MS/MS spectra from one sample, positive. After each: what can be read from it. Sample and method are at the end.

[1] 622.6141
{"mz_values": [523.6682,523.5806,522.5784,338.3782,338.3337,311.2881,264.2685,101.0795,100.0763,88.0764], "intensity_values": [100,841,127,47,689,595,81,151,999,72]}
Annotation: Assigned ions: 100.0763 C5H10NO+, 88.0764 C4H10NO+. Tentative composition C40H80NO3+. The spectrum may be mixed. Elutes at 11.5 min. Collision energy 25.

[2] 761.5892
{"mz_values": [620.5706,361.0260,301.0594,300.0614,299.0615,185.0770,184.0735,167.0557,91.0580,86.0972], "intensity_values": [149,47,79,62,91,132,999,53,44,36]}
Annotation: Ion formula C42H83NO8P+; adduct and structure open. Likely class: Glycerophospholipids. What was isolated is the M+1 isotope of that ion. (p = 0.97) The spectrum may be mixed. Elutes at 11.5 min. Collision energy 25.

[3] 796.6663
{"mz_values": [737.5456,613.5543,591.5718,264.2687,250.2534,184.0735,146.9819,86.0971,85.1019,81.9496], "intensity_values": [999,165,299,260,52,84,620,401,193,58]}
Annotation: Tentative composition C47H90NO8+. The spectrum may be mixed. Elutes at 11.4 min. Collision energy 25.

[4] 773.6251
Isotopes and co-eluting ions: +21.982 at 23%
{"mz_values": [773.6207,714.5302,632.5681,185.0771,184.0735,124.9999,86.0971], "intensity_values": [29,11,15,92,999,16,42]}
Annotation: Probably PC O-36:2, C44H86NO7P, as [M+H]+. What was isolated is the M+1 isotope of that ion. (p = 0.88). Elutes at 11.5 min. Collision energy 25.

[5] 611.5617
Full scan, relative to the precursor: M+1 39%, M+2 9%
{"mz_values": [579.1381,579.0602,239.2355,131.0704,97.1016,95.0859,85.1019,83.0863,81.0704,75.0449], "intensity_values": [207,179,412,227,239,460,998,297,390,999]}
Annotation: Fragments: 85.1019 C6H13+, 75.0449 C3H7O2+. Tentative composition C38H75O5+. Elutes at 11.5 min. Collision energy 25.

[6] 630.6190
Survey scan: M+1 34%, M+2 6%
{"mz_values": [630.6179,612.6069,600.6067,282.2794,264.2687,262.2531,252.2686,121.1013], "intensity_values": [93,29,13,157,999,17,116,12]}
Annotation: Ion formula C42H80NO2+; adduct and structure open. Elutes at 11.5 min. Collision energy 25.

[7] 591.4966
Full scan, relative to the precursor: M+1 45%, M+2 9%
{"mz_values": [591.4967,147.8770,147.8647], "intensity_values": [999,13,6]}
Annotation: Ion formula C35H68NaO5+; adduct and structure open. This scan alone may not settle the call. Elutes at 11.5 min. Collision energy 25.

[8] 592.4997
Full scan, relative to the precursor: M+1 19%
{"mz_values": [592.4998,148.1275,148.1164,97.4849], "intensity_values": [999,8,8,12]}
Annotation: Tentative composition C35H68NaO5+. What was isolated is the M+1 isotope of that ion. Elutes at 11.5 min. Collision energy 25.

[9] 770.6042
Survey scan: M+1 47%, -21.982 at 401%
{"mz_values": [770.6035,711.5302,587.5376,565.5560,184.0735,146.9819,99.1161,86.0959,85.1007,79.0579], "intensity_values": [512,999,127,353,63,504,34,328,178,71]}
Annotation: Ion formula C42H86NNaO7P+; adduct and structure open. This ion alone may not settle the call. Elutes at 11.4 min. Collision energy 25.

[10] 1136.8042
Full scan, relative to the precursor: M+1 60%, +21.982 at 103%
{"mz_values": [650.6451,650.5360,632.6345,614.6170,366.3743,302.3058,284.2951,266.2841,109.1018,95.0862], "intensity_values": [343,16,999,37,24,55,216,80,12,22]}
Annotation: Ion formula C60H114NO18+; adduct and structure open. Elutes at 11.6 min. Collision energy 25.

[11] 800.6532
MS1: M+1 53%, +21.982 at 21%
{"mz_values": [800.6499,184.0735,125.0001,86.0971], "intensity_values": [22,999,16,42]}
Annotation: Fragments: 184.0735 C5H15NO4P+, 86.0971 C5H12N+. Probably PC O-38:2, C46H90NO7P, as [M+H]+. (p = 0.89). Elutes at 11.6 min. Collision energy 25.

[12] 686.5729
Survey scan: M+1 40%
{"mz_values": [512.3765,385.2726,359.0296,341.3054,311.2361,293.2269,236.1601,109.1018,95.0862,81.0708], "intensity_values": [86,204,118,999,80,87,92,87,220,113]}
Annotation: Ion formula C43H76NO5+; adduct and structure open. Elutes at 11.3 min. Collision energy 25.

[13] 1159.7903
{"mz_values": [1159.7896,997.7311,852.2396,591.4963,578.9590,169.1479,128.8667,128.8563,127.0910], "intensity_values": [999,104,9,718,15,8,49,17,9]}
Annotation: Tentative composition C60H113NNaO18+. What was isolated is the M+1 isotope of that ion. The spectrum may be mixed. Elutes at 11.6 min. Collision energy 25.

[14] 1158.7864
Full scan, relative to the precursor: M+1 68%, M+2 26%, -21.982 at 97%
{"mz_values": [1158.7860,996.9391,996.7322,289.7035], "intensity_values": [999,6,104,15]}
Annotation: Tentative composition C60H113NNaO18+. Elutes at 11.6 min. Collision energy 25.

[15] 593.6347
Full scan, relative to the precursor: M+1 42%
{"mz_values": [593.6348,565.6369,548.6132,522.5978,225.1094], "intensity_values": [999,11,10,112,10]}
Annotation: Tentative composition C39H81N2O+. Elutes at 11.5 min. Collision energy 25.

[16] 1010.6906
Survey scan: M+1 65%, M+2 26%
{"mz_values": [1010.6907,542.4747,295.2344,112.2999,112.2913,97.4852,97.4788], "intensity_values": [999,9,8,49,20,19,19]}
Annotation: Tentative composition C54H101KNO13+. This ion alone may not settle the call. Elutes at 11.5 min. Collision energy 25.

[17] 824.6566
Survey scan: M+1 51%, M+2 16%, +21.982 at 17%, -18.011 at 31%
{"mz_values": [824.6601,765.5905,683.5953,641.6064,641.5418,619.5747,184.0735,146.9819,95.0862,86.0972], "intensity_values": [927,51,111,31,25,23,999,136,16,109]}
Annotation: Probably PC O-40:4, C48H90NO7P, as [M+H]+. (p = 0.90). Elutes at 11.5 min. Collision energy 25.

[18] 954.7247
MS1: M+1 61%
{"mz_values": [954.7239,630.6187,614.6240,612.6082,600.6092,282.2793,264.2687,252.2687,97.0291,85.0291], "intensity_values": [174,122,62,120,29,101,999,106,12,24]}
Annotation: Ion formula C54H100NO12+; adduct and structure open. Elutes at 11.5 min. Collision energy 25.

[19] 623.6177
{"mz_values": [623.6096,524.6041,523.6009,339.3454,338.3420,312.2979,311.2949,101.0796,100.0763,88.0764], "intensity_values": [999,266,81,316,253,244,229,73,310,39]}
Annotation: Tentative composition C40H80NO3+. What was isolated is the M+1 isotope of that ion. The spectrum may be mixed. Elutes at 11.5 min. Collision energy 25.

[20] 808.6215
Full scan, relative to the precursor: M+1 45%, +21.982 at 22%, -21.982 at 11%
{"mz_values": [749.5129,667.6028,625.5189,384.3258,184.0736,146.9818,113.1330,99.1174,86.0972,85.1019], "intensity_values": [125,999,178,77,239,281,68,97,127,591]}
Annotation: Tentative composition C47H87NO7P+. Elutes at 11.5 min. Collision energy 25.

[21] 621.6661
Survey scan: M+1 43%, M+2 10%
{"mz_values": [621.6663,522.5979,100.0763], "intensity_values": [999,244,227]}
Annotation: Tentative composition C41H85N2O+. Elutes at 11.6 min. Collision energy 25.

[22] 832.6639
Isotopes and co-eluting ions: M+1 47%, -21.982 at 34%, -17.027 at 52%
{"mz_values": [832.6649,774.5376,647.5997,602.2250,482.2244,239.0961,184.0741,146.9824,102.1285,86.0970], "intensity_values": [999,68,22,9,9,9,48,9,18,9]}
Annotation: Low-mass fragments fit 102.1285 C6H16N+, 86.0970 C5H12N+. Elutes at 11.4 min. Collision energy 25.

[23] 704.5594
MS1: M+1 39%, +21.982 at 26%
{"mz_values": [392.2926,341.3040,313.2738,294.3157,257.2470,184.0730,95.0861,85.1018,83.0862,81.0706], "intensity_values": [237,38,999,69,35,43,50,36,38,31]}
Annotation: Ion formula C39H79NO7P+; adduct and structure open. Elutes at 11.4 min. Collision energy 25.

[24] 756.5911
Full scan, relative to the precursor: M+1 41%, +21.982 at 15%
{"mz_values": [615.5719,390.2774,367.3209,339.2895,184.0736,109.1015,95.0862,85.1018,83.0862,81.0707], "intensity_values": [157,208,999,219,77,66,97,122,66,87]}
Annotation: Ion formula C43H83NO7P+; adduct and structure open. Elutes at 11.5 min. Collision energy 25.

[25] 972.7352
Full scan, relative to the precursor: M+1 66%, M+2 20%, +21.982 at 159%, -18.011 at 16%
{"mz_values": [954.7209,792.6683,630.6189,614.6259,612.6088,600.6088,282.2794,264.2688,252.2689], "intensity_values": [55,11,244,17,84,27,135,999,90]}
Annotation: Ion formula C54H102NO13+; adduct and structure open. Elutes at 11.4 min. Collision energy 25.

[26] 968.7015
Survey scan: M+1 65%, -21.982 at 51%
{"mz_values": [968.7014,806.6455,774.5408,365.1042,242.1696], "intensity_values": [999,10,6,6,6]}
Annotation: Probably Hex2Cer 40:1;O2, C52H99NO13, as [M+Na]+. (p = 0.75). Elutes at 11.5 min. Collision energy 25.

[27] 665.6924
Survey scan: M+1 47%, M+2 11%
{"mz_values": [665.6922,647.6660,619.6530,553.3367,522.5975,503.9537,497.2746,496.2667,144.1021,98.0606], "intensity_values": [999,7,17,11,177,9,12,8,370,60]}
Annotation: Low-mass fragments fit 144.1021 C7H14NO2+, 98.0606 C5H8NO+. Elutes at 11.6 min. Collision energy 25.

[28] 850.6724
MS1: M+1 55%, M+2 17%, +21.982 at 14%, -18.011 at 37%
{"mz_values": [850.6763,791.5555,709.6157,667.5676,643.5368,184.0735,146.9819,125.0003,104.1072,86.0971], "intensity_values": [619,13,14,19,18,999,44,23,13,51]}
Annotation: Probably PC O-42:5, C50H92NO7P, as [M+H]+. (p = 0.88). Elutes at 11.5 min. Collision energy 25.

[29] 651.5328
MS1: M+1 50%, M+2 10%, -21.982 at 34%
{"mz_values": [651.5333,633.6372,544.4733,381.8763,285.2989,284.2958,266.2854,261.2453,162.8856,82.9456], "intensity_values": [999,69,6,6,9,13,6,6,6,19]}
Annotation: Reads as inorganic or metal-containing ion. (p = 0.80). Elutes at 11.6 min. Collision energy 25.

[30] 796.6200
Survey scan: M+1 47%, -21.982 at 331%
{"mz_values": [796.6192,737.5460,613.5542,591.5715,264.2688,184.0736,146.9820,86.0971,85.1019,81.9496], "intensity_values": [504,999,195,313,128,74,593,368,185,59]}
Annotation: Tentative composition C44H88NNaO7P+. Likely class: Glycerophospholipids. (p = 0.76). Elutes at 11.4 min. Collision energy 25.

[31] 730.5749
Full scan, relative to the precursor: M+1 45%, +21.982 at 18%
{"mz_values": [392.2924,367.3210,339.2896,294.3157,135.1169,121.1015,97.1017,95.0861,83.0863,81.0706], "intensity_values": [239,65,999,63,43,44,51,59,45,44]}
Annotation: Ion formula C41H81NO7P+; adduct and structure open. Elutes at 11.5 min. Collision energy 25.

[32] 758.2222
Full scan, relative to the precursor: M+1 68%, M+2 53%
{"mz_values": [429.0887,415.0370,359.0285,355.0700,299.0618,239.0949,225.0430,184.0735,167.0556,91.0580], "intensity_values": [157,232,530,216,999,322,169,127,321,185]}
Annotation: Reads as siloxane background ion. (p = 0.95). Elutes at 11.4 min. Collision energy 25.

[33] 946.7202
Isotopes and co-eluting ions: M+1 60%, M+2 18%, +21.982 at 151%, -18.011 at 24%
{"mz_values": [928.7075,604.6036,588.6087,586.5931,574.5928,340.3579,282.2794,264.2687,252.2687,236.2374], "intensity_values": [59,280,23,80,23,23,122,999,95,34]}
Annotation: Ion formula C52H100NO13+; adduct and structure open. Elutes at 11.6 min. Collision energy 25.

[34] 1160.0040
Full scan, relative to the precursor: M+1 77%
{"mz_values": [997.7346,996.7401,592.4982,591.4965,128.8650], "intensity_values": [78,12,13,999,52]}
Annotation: Tentative composition C70H136NaO10+. Some main peaks are unassigned, so the spectrum may be mixed. Elutes at 11.6 min. Collision energy 25.

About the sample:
Organism: Homo sapiens
Mass spectrometer: Thermo Q Exactive Orbitrap
Strain: RCC4
Medium: DMEM with 10% fetal bovine serum
Extract: methanol-chloroform lipid extraction
Material: renal cancer cells
Genotype: STBD1 knockdown (shSTBD1)
Method: positive ion mode
Data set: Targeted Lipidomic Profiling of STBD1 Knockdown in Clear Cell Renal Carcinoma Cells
